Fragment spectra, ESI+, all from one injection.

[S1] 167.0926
Vs > 70 %:
124.0870 [C6H10N3+ (HNCO lost)], 125.0822 [C5H9N4+ (C2H2O lost)]
M 10–30 %:
83.0609 [C4H7N2+ (C3H4N2O lost)], 109.0762 [C6H9N2+ (CH2N2O lost)], 122.0714 [C6H8N3+ (CH3NO lost)], 165.1133, 167.0922 [C7H11N4O+ (precursor)]
W ≤ 10 %:
56.0502 [C3H6N+], 59.0611 [C2H7N2+], 70.0657 [C4H8N+ (C3H3N3O lost)], 81.0453 [C4H5N2+ (C3H6N2O lost)], 82.0656 [C5H8N+ (C2H3N3O lost)], 85.0765 [C4H9N2+ (C3H2N2O lost)], 97.0764 [C5H9N2+ (C2H2N2O lost)], 98.0716 [C4H8N3+ (C3H3NO lost)], 107.0606 [C6H7N2+ (CH4N2O lost)], 110.0717 [C5H8N3+ (C2H3NO lost)], 111.0919 [C6H11N2+ (CN2O lost)], 120.0808, 142.9669, 148.0867, 150.1024
ID: C7H11N4O+; most likely C7H10N4O as [M+H]+. No structure assigned. Confidence 0.70. Elutes at 284 s.

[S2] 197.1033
Vs > 70 %:
91.0546
S 30–70 %:
113.0824 [C4H9N4+ (C4H4O2 lost)], 137.0820 [C6H9N4+ (C2H4O2 lost)], 155.0929 [C6H11N4O+ (C2H2O lost)], 179.0928 [C8H11N4O+ (H2O lost)]
M 10–30 %:
55.0550 [C4H7+], 56.0502 [C3H6N+], 67.0549 [C5H7+], 69.0705 [C5H9+], 70.0658 [C4H8N+], 74.0970, 81.0704 [C6H9+], 85.0766 [C4H9N2+], 93.0702, 95.0609 [C5H7N2+], 95.0859, 97.0764 [C5H9N2+], 110.0717 [C5H8N3+ (C3H5NO2 lost)], 111.0920 [C6H11N2+ (C2H2N2O2 lost)], 112.0874 [C5H10N3+ (C3H3NO2 lost)], 151.0978 [C7H11N4+ (CH2O2 lost)], 197.1033 [C8H13N4O2+ (precursor)]
ID: The ion is C8H13N4O2+. A better scan would help confirm this. Confidence 0.97. Elutes at 285 s.

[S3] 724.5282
Vs > 70 %:
60.0815 [C3H10N+]
M 10–30 %:
58.0659 [C3H8N+], 59.0611, 361.2734 [C23H37O3+]
W ≤ 10 %:
59.0692, 60.0563, 61.0849, 67.0549 [C5H7+], 69.0705, 79.0548, 81.0705 [C6H9+], 86.0969, 91.0547 [C7H7+], 93.0704, 95.0860 [C7H11+], 105.0703, 119.0857, 184.0735 [C5H15NO4P+], 185.0768, 362.2773, 364.2604 [C18H39NO4P+], 685.4346
ID: Best ion formula, uncertain: C41H75NO7P+. Class: Glycerophospholipids. A better scan would help confirm this. Confidence 0.86. Elutes at 286 s.

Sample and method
Source: Mus musculus
Mass spectrometer: Q Exactive
Material: heart slices
Latitude and longitude as deposited: 35.19 N, 97.44 W
Extract: methanol-water (1:1)
Method: C8 column, positive mode, Q Exactive
Data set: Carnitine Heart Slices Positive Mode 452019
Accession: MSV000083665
